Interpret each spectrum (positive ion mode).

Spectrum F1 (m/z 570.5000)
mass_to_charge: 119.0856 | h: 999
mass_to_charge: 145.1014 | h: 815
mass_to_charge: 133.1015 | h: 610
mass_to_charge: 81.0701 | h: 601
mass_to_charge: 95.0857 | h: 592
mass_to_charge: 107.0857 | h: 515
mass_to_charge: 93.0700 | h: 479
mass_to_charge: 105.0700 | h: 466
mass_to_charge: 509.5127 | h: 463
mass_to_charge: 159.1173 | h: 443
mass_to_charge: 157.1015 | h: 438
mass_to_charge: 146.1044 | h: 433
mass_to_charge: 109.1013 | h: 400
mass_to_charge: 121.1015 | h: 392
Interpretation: Low-mass fragments fit 159.1173 C12H15+, 157.1015 C12H13+, 145.1014 C11H13+, 119.0856 C9H11+, 109.1013 C8H13+, 107.0857 C8H11+, 105.0700 C8H9+, 95.0857 C7H11+, 93.0700 C7H9+, 81.0701 C6H9+. RT = 6.0 min

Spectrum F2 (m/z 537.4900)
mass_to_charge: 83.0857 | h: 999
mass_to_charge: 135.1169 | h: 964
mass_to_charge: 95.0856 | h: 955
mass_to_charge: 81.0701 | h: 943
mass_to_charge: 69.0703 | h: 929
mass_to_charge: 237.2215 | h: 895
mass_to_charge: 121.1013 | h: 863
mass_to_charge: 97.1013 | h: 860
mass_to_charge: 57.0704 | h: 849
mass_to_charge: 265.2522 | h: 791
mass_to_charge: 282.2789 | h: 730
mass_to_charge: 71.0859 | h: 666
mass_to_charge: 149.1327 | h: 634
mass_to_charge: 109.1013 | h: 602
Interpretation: Best ion formula, uncertain: C34H65O4+. The call may need more than this one scan. Estimated probability 0.53. RT = 6.1 min.
Peak assignments: 57.0704: C4H9+; 69.0703: C5H9+; 71.0859: C5H11+; 81.0701: C6H9+; 83.0857: C6H11+; 95.0856: C7H11+; 97.1013: C7H13+; 109.1013: C8H13+; 149.1327: C11H17+; 237.2215: C16H29O+; 265.2522: C18H33O+

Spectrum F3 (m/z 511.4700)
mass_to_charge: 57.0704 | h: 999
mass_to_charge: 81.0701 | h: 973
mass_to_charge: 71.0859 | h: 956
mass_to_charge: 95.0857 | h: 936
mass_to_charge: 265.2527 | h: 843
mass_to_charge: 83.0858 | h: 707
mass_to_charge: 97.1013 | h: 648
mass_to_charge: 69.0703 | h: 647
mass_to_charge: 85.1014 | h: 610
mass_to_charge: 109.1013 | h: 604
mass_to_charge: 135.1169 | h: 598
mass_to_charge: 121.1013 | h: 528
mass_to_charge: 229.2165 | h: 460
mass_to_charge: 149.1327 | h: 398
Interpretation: Low-mass fragments fit 149.1327 C11H17+, 109.1013 C8H13+, 97.1013 C7H13+, 95.0857 C7H11+, 85.1014 C6H13+, 83.0858 C6H11+, 81.0701 C6H9+, 71.0859 C5H11+, 69.0703 C5H9+, 57.0704 C4H9+. RT = 6.1 min

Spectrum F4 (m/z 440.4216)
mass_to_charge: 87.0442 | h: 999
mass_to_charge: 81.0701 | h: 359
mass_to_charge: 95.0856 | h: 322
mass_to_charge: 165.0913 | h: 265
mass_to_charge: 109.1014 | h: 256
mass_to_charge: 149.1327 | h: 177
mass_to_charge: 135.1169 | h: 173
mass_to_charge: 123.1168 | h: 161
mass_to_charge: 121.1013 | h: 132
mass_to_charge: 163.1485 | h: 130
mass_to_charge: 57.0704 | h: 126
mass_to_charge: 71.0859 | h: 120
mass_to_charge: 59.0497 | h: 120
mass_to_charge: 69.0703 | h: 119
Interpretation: Tentative formulas, best first: C26H54N3O2+ 0.23. Low-mass fragments fit 163.1485 C12H19+, 149.1327 C11H17+, 123.1168 C9H15+, 109.1014 C8H13+, 95.0856 C7H11+, 87.0442 C4H7O2+, 81.0701 C6H9+, 71.0859 C5H11+, 69.0703 C5H9+, 59.0497 C3H7O+, 57.0704 C4H9+. RT = 6.1 min

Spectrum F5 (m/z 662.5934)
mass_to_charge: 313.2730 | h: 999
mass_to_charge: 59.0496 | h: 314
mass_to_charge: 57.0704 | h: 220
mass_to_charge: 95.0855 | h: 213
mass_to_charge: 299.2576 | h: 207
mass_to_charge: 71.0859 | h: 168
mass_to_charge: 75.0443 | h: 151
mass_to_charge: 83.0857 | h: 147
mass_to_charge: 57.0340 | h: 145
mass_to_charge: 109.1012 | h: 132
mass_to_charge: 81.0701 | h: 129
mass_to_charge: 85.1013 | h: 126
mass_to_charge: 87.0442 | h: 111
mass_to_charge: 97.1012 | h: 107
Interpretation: Tentative formulas, best first: C38H80NO7+ 0.48. Low-mass fragments fit 109.1012 C8H13+, 97.1012 C7H13+, 95.0855 C7H11+, 87.0442 C4H7O2+, 85.1013 C6H13+, 83.0857 C6H11+, 81.0701 C6H9+, 75.0443 C3H7O2+, 71.0859 C5H11+, 59.0496 C3H7O+, 57.0704 C4H9+, 57.0340 C3H5O+. RT = 6.3 min

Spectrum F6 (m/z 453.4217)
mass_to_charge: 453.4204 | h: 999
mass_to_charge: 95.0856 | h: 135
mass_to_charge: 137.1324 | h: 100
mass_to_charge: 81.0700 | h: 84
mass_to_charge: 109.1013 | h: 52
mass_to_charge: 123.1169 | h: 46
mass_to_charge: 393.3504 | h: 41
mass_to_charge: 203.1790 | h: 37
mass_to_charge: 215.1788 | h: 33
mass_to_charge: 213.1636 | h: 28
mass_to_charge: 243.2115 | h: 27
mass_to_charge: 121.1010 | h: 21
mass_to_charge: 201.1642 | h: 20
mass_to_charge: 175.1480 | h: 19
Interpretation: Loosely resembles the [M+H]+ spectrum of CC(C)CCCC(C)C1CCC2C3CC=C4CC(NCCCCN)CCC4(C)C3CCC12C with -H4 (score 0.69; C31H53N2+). Tentative formulas, best first: C31H53N2+ 0.22. Low-mass fragments fit 137.1324 C10H17+, 123.1169 C9H15+, 109.1013 C8H13+, 95.0856 C7H11+, 81.0700 C6H9+. RT = 6.4 min

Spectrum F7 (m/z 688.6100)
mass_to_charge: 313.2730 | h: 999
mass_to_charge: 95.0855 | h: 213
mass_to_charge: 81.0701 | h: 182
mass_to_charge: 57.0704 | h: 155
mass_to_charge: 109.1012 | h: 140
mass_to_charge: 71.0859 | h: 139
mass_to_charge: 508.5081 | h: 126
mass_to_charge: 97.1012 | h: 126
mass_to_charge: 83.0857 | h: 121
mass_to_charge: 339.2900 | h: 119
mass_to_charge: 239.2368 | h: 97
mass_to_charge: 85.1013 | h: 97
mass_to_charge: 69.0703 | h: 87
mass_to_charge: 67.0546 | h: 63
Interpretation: Likely formula C40H78O7 ([M+NH4]+, ion C40H82NO7+). Likely class: Glycerolipids. Estimated probability 0.89. RT = 6.6 min.
Candidates for C40H78O7 [M+NH4]+, with the chance of each: 6% CCCCCCCCCCCCCCCCCC(=O)OCC(O)COCC(O)COC(=O)CCCCCCCCCCCCCCC (in silico); 4% CCCCCCCCCCCCCCCCCC(=O)OCC(COC(=O)CCCCCCCCCCCCCCC)OCC(O)CO; 4% CCCCCCCCCCCCCCCCCC(=O)OCC(CO)OC(CO)COC(=O)CCCCCCCCCCCCCCC; 86% none of these
Peak assignments: 57.0704: C4H9+; 67.0546: C5H7+; 69.0703: C5H9+; 71.0859: C5H11+; 81.0701: C6H9+; 83.0857: C6H11+; 85.1013: C6H13+; 95.0855: C7H11+; 97.1012: C7H13+; 109.1012: C8H13+; 239.2368: C16H31O+; 313.2730: C19H37O3+; 339.2900: C21H39O3+; 508.5081: C33H66NO2+

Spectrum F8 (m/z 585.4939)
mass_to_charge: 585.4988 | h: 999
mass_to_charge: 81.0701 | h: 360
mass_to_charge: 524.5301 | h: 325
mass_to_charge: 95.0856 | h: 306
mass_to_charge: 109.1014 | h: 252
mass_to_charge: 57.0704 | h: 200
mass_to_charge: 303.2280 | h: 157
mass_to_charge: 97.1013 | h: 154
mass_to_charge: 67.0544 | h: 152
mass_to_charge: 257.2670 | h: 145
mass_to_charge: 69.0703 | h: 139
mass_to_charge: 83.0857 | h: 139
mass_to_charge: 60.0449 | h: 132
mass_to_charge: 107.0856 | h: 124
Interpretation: Low-mass fragments fit 109.1014 C8H13+, 107.0856 C8H11+, 97.1013 C7H13+, 95.0856 C7H11+, 83.0857 C6H11+, 81.0701 C6H9+, 69.0703 C5H9+, 67.0544 C5H7+, 60.0449 C2H6NO+, 57.0704 C4H9+. RT = 6.6 min

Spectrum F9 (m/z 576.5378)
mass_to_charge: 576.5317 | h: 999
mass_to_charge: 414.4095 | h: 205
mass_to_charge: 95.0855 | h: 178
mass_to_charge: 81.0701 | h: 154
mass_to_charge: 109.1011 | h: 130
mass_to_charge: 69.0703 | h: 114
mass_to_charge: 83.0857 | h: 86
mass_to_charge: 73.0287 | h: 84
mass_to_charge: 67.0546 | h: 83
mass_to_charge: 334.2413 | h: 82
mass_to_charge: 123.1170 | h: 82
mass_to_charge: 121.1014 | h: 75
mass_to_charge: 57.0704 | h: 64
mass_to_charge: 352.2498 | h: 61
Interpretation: Tentative formulas, best first: C37H70NO3+ 0.26. Low-mass fragments fit 123.1170 C9H15+, 109.1011 C8H13+, 95.0855 C7H11+, 83.0857 C6H11+, 81.0701 C6H9+, 73.0287 C3H5O2+, 69.0703 C5H9+, 67.0546 C5H7+, 57.0704 C4H9+. RT = 6.6 min

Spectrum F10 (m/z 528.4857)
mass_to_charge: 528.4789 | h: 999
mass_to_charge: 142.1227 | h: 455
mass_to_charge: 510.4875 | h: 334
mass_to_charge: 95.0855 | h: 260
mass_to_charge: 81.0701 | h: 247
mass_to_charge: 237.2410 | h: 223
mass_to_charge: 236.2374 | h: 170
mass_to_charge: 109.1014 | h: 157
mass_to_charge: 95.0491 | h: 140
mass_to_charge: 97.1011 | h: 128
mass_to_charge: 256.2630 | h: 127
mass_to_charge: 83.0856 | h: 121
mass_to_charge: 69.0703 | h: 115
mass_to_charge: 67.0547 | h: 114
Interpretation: Low-mass fragments fit 109.1014 C8H13+, 97.1011 C7H13+, 95.0855 C7H11+, 83.0856 C6H11+, 81.0701 C6H9+, 69.0703 C5H9+, 67.0547 C5H7+. RT = 6.6 min

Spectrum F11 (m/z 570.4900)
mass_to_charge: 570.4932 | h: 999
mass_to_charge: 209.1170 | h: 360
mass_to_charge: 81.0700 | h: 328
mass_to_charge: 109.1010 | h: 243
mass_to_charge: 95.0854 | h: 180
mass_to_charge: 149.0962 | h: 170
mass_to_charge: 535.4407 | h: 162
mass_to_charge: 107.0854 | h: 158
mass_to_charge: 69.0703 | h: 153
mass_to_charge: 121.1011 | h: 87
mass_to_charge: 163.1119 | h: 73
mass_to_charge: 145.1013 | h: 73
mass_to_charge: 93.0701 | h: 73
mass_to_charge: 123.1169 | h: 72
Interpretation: Tentative formulas, best first: C37H64NO3+ 0.35. Low-mass fragments fit 145.1013 C11H13+, 123.1169 C9H15+, 109.1010 C8H13+, 107.0854 C8H11+, 95.0854 C7H11+, 93.0701 C7H9+, 81.0700 C6H9+, 69.0703 C5H9+. RT = 6.7 min

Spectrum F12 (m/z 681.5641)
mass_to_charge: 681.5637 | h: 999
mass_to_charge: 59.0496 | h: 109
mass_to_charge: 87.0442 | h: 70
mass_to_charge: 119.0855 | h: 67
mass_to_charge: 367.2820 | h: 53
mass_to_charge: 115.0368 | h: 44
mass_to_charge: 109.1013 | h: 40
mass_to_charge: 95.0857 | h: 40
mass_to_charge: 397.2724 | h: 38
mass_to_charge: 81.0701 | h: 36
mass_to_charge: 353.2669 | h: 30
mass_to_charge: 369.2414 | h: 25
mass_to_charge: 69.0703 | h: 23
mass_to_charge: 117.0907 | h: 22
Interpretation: Low-mass fragments fit 119.0855 C9H11+, 109.1013 C8H13+, 95.0857 C7H11+, 87.0442 C4H7O2+, 81.0701 C6H9+, 69.0703 C5H9+, 59.0496 C3H7O+. RT = 6.7 min

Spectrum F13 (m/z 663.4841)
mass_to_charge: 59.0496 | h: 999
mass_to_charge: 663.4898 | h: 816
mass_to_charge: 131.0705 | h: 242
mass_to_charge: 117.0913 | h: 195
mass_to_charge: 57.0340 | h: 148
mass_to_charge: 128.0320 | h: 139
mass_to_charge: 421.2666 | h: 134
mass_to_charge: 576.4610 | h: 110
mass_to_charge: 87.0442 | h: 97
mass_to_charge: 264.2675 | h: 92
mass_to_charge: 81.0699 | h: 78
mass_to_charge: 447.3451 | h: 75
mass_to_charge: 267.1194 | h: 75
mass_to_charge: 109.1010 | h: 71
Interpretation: Low-mass fragments fit 109.1010 C8H13+, 87.0442 C4H7O2+, 81.0699 C6H9+, 59.0496 C3H7O+, 57.0340 C3H5O+. RT = 6.7 min

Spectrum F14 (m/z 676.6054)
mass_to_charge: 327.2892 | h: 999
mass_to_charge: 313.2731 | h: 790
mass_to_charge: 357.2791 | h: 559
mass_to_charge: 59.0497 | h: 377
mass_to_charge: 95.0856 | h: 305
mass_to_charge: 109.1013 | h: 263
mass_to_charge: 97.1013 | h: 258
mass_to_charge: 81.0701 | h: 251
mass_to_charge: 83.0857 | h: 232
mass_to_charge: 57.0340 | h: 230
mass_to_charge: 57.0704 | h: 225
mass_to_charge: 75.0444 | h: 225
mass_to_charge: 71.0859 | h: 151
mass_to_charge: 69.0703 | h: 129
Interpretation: Tentative formulas, best first: C39H82NO7+ 0.25. Low-mass fragments fit 109.1013 C8H13+, 97.1013 C7H13+, 95.0856 C7H11+, 83.0857 C6H11+, 81.0701 C6H9+, 75.0444 C3H7O2+, 71.0859 C5H11+, 69.0703 C5H9+, 59.0497 C3H7O+, 57.0704 C4H9+, 57.0340 C3H5O+. RT = 6.7 min

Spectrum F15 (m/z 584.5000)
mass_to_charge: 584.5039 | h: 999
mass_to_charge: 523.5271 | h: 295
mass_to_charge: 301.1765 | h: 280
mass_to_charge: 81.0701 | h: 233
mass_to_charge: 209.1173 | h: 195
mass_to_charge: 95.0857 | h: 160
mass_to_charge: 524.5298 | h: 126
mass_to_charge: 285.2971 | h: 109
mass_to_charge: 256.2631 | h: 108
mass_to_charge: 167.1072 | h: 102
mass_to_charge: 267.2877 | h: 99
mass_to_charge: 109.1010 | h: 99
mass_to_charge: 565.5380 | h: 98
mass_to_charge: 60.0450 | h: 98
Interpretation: Best ion formula, uncertain: C36H67NNaO3+. Another ion of the same compound would help confirm this. Estimated probability 0.61. RT = 6.7 min.
Peak assignments: 60.0450: C2H6NO+; 81.0701: C6H9+; 95.0857: C7H11+; 109.1010: C8H13+; 167.1072: C10H15O2+; 209.1173: C12H17O3+; 256.2631: C16H34NO+; 301.1765: C17H26NaO3+; 584.5039: precursor

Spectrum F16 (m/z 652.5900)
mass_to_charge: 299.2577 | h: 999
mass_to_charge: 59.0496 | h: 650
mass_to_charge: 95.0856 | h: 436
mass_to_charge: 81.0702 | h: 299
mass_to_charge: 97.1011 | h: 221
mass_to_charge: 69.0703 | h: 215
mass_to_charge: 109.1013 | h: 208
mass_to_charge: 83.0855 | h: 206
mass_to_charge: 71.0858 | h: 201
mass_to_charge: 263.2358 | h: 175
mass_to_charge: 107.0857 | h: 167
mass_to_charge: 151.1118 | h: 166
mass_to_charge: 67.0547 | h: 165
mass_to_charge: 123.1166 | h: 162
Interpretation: Tentative formulas, best first: C40H78NO5+ 0.47. Low-mass fragments fit 123.1166 C9H15+, 109.1013 C8H13+, 107.0857 C8H11+, 97.1011 C7H13+, 95.0856 C7H11+, 83.0855 C6H11+, 81.0702 C6H9+, 71.0858 C5H11+, 69.0703 C5H9+, 67.0547 C5H7+, 59.0496 C3H7O+. RT = 6.7 min

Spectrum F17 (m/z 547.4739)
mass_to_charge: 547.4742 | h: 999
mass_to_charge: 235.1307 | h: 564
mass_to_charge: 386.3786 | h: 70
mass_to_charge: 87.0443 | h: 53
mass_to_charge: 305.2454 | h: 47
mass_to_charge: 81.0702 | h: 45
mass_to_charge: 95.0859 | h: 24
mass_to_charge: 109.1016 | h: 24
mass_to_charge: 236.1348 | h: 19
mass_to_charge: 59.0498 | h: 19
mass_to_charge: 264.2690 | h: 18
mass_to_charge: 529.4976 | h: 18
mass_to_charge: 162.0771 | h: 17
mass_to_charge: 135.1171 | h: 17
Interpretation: Low-mass fragments fit 87.0443 C4H7O2+, 81.0702 C6H9+. RT = 6.8 min

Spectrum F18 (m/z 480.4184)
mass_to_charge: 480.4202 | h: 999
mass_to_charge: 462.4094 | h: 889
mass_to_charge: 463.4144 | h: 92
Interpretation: Best ion formula, uncertain: C33H54NO+. Estimated probability 0.57. RT = 7.0 min.
Peak assignments: 462.4094: C33H52N+ (H2O lost); 480.4202: precursor

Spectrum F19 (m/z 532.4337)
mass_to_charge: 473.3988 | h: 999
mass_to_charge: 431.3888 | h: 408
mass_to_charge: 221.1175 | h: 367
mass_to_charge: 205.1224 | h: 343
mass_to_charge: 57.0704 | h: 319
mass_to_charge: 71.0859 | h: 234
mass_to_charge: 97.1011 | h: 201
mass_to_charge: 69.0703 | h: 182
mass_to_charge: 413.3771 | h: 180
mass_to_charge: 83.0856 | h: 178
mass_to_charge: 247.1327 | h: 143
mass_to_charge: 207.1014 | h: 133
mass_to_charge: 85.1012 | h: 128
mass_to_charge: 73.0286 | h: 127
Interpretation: [M+NH4]+ of C33H54O4; a weak lead is CC(=O)Oc1c(C)c(C)c(OC(C)=O)c(CC=C(C)CCCC(C)CCCC(C)CCCC(C)C)c1C or something close to it. Estimated probability 0.55. RT = 7.0 min.
Candidates for C33H54O4 [M+NH4]+, with the chance of each: 55% CC(=O)Oc1c(C)c(C)c(OC(C)=O)c(CC=C(C)CCCC(C)CCCC(C)CCCC(C)C)c1C; 8% CCCCCCCCCCCCCCCCC(C)=CCc1c(C)c(OC(C)=O)c(C)c(C)c1OC(C)=O; 37% none of these
Peak assignments: 57.0704: C4H9+; 69.0703: C5H9+; 71.0859: C5H11+; 73.0286: C3H5O2+; 83.0856: C6H11+; 85.1012: C6H13+; 97.1011: C7H13+; 205.1224: C13H17O2+; 207.1014: C12H15O3+; 221.1175: C13H17O3+; 247.1327: C15H19O3+; 413.3771: C29H49O+; 431.3888: C29H51O2+; 473.3988: C31H53O3+ (C2H5NO lost)

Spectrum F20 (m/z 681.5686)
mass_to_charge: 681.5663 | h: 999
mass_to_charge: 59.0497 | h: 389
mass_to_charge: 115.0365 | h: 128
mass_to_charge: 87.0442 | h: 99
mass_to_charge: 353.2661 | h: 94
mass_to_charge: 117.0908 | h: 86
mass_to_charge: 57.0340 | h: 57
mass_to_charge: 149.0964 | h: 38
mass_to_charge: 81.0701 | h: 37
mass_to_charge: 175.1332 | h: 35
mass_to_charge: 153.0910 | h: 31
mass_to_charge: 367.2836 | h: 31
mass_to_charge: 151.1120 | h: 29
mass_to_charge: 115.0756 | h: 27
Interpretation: Low-mass fragments fit 149.0964 C10H13O+, 87.0442 C4H7O2+, 81.0701 C6H9+, 59.0497 C3H7O+, 57.0340 C3H5O+. RT = 7.1 min

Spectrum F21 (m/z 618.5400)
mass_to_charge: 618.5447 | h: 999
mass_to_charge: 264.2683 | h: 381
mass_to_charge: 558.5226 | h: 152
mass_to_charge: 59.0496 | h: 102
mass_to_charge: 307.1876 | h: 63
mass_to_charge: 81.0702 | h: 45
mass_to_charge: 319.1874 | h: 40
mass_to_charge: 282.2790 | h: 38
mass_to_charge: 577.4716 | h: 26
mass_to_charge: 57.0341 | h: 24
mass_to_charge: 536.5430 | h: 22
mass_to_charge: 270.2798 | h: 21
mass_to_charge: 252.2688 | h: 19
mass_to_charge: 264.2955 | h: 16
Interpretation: Tentatively the lipid Cer 37:1;O3 (C37H73NO4, [M+Na]+). Estimated probability 0.56. RT = 7.1 min.
Peak assignments: 57.0341: C3H5O+; 59.0496: C3H7O+; 81.0702: C6H9+; 252.2688: C17H34N+; 264.2683: C18H34N+; 270.2798: C17H36NO+; 282.2790: C18H36NO+; 307.1876: C16H28NaO4+; 536.5430: C35H70NO2+ (C2H3NaO2 lost); 558.5226: C35H69NNaO2+ (C2H4O2 lost); 618.5447: precursor

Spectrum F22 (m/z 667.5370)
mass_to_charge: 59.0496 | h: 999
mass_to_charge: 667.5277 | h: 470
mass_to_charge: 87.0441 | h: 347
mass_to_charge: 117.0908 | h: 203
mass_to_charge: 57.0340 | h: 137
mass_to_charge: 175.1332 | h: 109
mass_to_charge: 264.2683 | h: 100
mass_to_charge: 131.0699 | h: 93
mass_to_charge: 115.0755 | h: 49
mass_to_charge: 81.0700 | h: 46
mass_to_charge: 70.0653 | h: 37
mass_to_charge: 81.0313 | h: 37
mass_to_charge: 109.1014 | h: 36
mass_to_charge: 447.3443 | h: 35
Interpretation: Tentative formulas, best first: C35H76N2O7P+ 0.10. Low-mass fragments fit 87.0441 C4H7O2+, 59.0496 C3H7O+, 57.0340 C3H5O+. RT = 7.2 min

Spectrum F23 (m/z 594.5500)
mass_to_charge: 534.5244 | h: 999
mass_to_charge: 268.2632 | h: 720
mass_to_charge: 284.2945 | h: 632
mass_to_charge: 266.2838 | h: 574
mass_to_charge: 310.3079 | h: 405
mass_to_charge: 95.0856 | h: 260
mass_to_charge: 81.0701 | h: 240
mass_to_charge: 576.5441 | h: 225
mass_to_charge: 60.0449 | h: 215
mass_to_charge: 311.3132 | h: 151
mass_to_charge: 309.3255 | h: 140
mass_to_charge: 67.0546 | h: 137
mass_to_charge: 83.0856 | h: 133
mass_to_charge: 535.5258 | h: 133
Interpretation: Low-mass fragments fit 95.0856 C7H11+, 83.0856 C6H11+, 81.0701 C6H9+, 67.0546 C5H7+, 60.0449 C2H6NO+. RT = 7.2 min

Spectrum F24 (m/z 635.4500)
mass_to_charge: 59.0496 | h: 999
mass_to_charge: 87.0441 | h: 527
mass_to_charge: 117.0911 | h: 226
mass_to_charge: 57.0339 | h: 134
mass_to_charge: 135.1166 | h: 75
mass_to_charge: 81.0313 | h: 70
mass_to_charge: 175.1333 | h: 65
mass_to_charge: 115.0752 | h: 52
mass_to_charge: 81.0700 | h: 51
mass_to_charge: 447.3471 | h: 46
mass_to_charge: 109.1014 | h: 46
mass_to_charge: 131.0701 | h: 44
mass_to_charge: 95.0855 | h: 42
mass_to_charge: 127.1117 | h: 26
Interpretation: Tentative formulas, best first: C37H63O8+ 0.58. The first would be C37H62O8 as [M+H]+. Assuming C37H63O8+: main product ions: 447.3471 C28H47O4+, 175.1333 C9H19O3+, 131.0701 C6H11O3+, 117.0911 C6H13O2+, 115.0752 C6H11O2+, 109.1014 C8H13+, 95.0855 C7H11+, 87.0441 C4H7O2+, 81.0700 C6H9+, 59.0496 C3H7O+, 57.0339 C3H5O+. RT = 7.2 min

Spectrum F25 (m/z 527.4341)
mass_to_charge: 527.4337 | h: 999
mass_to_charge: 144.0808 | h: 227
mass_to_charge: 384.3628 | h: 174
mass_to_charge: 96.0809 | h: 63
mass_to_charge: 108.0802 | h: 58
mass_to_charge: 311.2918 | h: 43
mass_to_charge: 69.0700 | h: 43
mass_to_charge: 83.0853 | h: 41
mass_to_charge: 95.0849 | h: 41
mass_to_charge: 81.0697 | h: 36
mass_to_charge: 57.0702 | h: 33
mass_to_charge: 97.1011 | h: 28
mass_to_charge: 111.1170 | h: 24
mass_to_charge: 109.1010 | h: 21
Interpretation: Low-mass fragments fit 144.0808 C10H10N+, 111.1170 C8H15+, 109.1010 C8H13+, 108.0802 C7H10N+, 97.1011 C7H13+, 96.0809 C6H10N+, 95.0849 C7H11+, 83.0853 C6H11+, 81.0697 C6H9+, 69.0700 C5H9+, 57.0702 C4H9+. RT = 7.3 min

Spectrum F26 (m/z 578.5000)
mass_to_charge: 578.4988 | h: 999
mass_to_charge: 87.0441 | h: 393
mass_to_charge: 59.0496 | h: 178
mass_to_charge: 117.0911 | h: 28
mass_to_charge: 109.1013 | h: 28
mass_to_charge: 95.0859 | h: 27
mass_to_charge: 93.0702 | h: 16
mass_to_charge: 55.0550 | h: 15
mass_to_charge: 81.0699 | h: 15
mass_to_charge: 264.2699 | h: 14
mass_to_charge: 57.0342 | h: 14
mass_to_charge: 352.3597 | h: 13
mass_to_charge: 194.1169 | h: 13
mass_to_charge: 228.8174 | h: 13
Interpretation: Tentative formulas, best first: C32H68NO7+ 0.41. Low-mass fragments fit 109.1013 C8H13+, 95.0859 C7H11+, 87.0441 C4H7O2+, 59.0496 C3H7O+. RT = 7.3 min

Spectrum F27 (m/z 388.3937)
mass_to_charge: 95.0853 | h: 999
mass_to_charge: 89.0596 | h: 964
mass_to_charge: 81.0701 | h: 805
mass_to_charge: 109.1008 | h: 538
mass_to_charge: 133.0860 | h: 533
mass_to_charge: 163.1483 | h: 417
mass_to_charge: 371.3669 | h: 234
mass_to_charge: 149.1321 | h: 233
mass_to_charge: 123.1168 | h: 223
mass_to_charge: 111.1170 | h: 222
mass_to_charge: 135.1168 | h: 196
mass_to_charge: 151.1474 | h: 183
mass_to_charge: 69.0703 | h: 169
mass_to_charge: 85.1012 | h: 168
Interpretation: Losses from the precursor: NH3 to 371.3669. Low-mass fragments fit 163.1483 C12H19+, 149.1321 C11H17+, 123.1168 C9H15+, 111.1170 C8H15+, 109.1008 C8H13+, 95.0853 C7H11+, 89.0596 C4H9O2+, 85.1012 C6H13+, 81.0701 C6H9+, 69.0703 C5H9+. Often a marker: 89.0596 (polyethylene glycol unit); isomers are possible. RT = 7.4 min

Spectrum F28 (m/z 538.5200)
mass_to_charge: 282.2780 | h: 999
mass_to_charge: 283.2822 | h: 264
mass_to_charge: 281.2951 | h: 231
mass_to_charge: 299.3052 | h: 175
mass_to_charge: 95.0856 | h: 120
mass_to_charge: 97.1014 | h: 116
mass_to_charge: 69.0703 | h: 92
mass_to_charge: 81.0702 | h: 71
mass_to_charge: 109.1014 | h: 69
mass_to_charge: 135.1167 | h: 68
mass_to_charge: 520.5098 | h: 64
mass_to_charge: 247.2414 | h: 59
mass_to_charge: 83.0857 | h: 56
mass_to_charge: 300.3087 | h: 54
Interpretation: Likely the lipid Cer 34:1;O2 (C34H67NO3, [M+H]+). A better scan would help confirm this. Estimated probability 0.85. RT = 7.4 min.
Peak assignments: 69.0703: C5H9+; 81.0702: C6H9+; 83.0857: C6H11+; 95.0856: C7H11+; 97.1014: C7H13+; 109.1014: C8H13+; 247.2414: C18H31+; 282.2780: C18H36NO+; 520.5098: C34H66NO2+ (H2O lost)

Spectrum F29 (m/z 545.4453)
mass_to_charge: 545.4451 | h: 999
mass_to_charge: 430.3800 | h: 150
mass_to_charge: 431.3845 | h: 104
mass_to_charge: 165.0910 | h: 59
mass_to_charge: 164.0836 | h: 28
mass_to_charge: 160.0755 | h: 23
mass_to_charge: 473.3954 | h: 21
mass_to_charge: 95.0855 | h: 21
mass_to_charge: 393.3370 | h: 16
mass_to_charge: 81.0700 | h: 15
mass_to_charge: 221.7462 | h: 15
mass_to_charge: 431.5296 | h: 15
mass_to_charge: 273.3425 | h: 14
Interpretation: Low-mass fragments fit 95.0855 C7H11+, 81.0700 C6H9+. RT = 7.4 min

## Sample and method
Species: Homo sapiens
Acquired on: Q Exactive
Material: feces
Clinical group: healthy
Extract: ethanol-water (9:1)
Method: C18 positive ESI, Q Exactive
Project: Amerindians UrbanizationGradient
